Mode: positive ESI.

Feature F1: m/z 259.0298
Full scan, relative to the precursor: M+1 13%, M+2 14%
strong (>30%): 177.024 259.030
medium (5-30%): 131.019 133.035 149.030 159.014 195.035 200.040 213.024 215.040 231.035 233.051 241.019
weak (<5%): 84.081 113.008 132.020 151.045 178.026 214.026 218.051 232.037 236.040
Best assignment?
Precursor loses H2O to 241.019, CO to 231.035, CO2 to 215.040, CH2O2 to 213.024. No confident formula. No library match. It comes off at 0.9 min. Energy setting: 30.

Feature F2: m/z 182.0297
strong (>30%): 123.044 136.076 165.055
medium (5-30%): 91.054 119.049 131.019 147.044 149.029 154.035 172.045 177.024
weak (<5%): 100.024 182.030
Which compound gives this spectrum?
No confident formula. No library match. The spectrum may be mixed. It comes off at 0.9 min. Energy setting: 30.

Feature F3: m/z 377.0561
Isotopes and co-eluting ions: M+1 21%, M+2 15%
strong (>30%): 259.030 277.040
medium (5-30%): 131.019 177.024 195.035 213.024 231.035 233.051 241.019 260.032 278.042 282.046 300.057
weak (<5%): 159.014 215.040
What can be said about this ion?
Tentative formulas, best first: C18H14N2NaO4S+, score 0.10. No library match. It comes off at 0.9 min. Energy setting: 30.

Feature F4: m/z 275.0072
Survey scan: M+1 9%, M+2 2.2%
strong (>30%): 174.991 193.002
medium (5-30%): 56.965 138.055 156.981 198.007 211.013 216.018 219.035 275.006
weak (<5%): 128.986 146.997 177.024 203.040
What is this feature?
Likely metal adduct ion. Confidence 0.89. It comes off at 0.9 min. Energy setting: 30.

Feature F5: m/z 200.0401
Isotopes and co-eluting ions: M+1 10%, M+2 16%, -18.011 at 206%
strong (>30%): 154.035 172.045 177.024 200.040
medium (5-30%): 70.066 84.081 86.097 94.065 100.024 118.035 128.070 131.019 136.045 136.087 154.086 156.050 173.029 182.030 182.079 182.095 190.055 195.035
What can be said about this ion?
Precursor loses H2O to 182.030, CO to 172.045, CO2 to 156.050, CH2O2 to 154.035. Small ions: 70.066 C4H8N+. No confident formula. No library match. It comes off at 0.9 min. Energy setting: 30.

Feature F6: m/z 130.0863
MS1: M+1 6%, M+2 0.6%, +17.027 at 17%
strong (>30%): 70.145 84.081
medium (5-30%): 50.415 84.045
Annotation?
C6H12NO2+; most likely C6H11NO2 as [M+H]+. No structure assigned. Confidence 0.91. It comes off at 1.0 min. Energy setting: 30.
Structure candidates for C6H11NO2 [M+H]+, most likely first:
Pipecolic acid, O=C(O)C1CCCCN1, p=0.07
cycloleucine, NC1(C(=O)O)CCCC1, p=0.03
none of these, p=0.90
Annotated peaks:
84.045 = C4H6NO+ (C2H6O lost)
84.081 = C5H10N+ (CH2O2 lost)

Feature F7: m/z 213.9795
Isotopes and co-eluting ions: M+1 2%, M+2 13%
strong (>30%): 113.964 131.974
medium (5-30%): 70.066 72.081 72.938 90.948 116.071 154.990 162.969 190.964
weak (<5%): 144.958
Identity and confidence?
Likely inorganic or metal-containing ion. Confidence 0.80. It comes off at 1.0 min. Energy setting: 30.

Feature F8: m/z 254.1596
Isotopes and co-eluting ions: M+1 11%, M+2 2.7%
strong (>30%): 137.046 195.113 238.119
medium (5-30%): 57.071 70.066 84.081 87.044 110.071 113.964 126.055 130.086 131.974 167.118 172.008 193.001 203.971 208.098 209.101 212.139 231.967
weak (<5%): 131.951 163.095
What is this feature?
C11H20N5O2+; most likely C11H19N5O2 as [M+H]+. No structure assigned. A better scan would help confirm this. Confidence 0.81. It comes off at 1.0 min. Energy setting: 30.
Structure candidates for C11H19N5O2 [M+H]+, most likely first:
Verpacamide A, NC(N)=NCCCC1NC(=O)C2CCCN2C1=O, p=0.48
none of these, p=0.52
Annotated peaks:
57.071 = C4H9+ (C7H11N5O2 lost)
70.066 = C4H8N+ (C7H12N4O2 lost)
84.081 = C5H10N+ (C6H10N4O2 lost)
87.044 = C4H7O2+ (C7H13N5 lost)
110.071 = C5H8N3+ (C6H12N2O2 lost)
126.055 = C6H8NO2+ (C5H12N4 lost)
130.086 = C6H12NO2+ (C5H8N4 lost)
137.046 = C5H5N4O+ (C6H15NO lost)
167.118 = C9H15N2O+ (C2H5N3O lost)
195.113 = C10H15N2O2+ (CH5N3 lost)
212.139 = C10H18N3O2+ (CH2N2 lost)

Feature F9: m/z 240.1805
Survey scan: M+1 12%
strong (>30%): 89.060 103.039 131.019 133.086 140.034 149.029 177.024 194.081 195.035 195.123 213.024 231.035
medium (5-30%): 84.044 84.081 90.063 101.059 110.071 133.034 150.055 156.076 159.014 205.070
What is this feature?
Composition C10H26NO5+; not identified further. A better scan would help confirm this. Much of the strong signal is not assigned to this ion. It comes off at 1.0 min. Energy setting: 30.

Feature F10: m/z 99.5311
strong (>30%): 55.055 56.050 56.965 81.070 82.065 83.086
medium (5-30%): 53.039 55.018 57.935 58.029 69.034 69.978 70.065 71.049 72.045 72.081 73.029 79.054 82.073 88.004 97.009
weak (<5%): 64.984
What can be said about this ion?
No confident formula. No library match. The spectrum may be mixed. It comes off at 1.0 min. Energy setting: 30.

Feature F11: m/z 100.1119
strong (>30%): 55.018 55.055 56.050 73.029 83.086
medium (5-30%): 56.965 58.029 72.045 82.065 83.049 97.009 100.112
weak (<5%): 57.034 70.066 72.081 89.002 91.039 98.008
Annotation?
C6H14N+; most likely C6H13N as [M+H]+. No structure assigned. The spectrum may be mixed. It comes off at 1.0 min. Energy setting: 30.

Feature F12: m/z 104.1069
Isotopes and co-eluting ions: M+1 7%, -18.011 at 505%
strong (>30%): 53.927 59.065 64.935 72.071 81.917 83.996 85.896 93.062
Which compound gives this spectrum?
Best ion formula, uncertain: C5H14NO+. Much of the strong signal is not assigned to this ion. It comes off at 1.0 min. Energy setting: 30.

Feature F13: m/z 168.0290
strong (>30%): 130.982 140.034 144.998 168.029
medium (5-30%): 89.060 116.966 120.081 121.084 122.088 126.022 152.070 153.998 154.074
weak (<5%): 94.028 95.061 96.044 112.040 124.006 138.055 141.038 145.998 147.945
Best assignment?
C7H6NO4+; most likely C7H5NO4 as [M+H]+. No structure assigned. Much of the strong signal is not assigned to this ion. The spectrum may be mixed. It comes off at 1.0 min. Energy setting: 30.

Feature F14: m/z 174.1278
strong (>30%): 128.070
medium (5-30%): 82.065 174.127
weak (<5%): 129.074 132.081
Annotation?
Best ion formula, uncertain: C12H16N+. A better scan would help confirm this. Much of the strong signal is not assigned to this ion. The spectrum may be mixed. It comes off at 1.0 min. Energy setting: 30.

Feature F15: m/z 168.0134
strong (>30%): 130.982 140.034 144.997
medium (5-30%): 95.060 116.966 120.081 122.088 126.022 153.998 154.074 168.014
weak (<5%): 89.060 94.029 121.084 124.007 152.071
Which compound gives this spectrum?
No confident formula. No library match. The spectrum may be mixed. It comes off at 1.0 min. Energy setting: 30.

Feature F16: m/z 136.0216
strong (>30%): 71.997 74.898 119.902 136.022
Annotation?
Best ion formula, uncertain: C7H6NS+. Much of the strong signal is not assigned to this ion. The spectrum may be mixed. It comes off at 1.1 min. Energy setting: 30.

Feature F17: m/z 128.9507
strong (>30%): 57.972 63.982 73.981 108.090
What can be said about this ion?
Best ion formula, uncertain: C2H3Cl2O2+. Much of the strong signal is not assigned to this ion. The spectrum may be mixed. It comes off at 1.1 min. Energy setting: 30.

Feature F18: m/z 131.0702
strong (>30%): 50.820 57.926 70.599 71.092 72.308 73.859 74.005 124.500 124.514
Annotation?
C6H11O3+; most likely C6H10O3 as [M+H]+. No structure assigned. Much of the strong signal is not assigned to this ion. The spectrum may be mixed. It comes off at 1.1 min. Energy setting: 30.

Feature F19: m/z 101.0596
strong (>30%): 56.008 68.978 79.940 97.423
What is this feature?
Best ion formula, uncertain: C5H9O2+. Much of the strong signal is not assigned to this ion. The spectrum may be mixed. It comes off at 1.1 min. Energy setting: 30.

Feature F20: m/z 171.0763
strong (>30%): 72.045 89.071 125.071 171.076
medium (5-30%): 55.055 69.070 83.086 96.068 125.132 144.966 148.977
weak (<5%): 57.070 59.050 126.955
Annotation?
Tentatively 1-methyl-5-imidazolelactic acid, Cn1cncc1CC(O)C(=O)O (C7H10N2O3, [M+H]+). Confidence 0.50. The spectrum may be mixed. It comes off at 1.2 min. Energy setting: 30.
Structure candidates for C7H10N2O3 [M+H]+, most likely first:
1-methyl-5-imidazolelactic acid, Cn1cncc1CC(O)C(=O)O, p=0.50
none of these, p=0.50
Annotated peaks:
55.055 = C4H7+ (C3H4N2O3 lost)
69.070 = C5H9+ (C2H2N2O3 lost)
72.045 = C3H6NO+ (C4H5NO2 lost)
83.086 = C6H11+ (CN2O3 lost)
89.071 = C3H9N2O+ (C4H2O2 lost)
125.071 = C6H9N2O+ (CH2O2 lost)
171.076 = C7H11N2O3+ (precursor)

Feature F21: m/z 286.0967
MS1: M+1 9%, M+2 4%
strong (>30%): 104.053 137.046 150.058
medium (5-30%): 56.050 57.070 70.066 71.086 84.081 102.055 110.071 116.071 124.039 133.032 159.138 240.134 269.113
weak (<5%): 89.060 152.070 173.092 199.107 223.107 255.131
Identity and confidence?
Tentative formulas, best first: C10H16N5O3S+, score 0.57. The first would be C10H15N5O3S as [M+H]+. Assuming C10H16N5O3S+: fragments: 173.092 C7H13N2O3+, 150.058 C5H12NO2S+, 137.046 C5H5N4O+, 133.032 C5H9O2S+, 124.039 C6H6NO2+, 116.071 C5H10NO2+, 110.071 C5H8N3+, 104.053 C4H10NS+, 102.055 C4H8NO2+, 84.081 C5H10N+, 71.086 C5H11+, 70.066 C4H8N+, 57.070 C4H9+, 56.050 C3H6N+. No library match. It comes off at 1.3 min. Energy setting: 30.

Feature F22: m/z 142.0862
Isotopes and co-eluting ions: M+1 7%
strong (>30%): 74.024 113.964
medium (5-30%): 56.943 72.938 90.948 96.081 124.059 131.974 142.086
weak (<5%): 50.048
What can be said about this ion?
C7H12NO2+; most likely C7H11NO2 as [M+H]+. No structure assigned. Much of the strong signal is not assigned to this ion. It comes off at 1.3 min. Energy setting: 30.

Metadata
Mass spectrometer: Thermo Scientific Q Exactive Plus
MassIVE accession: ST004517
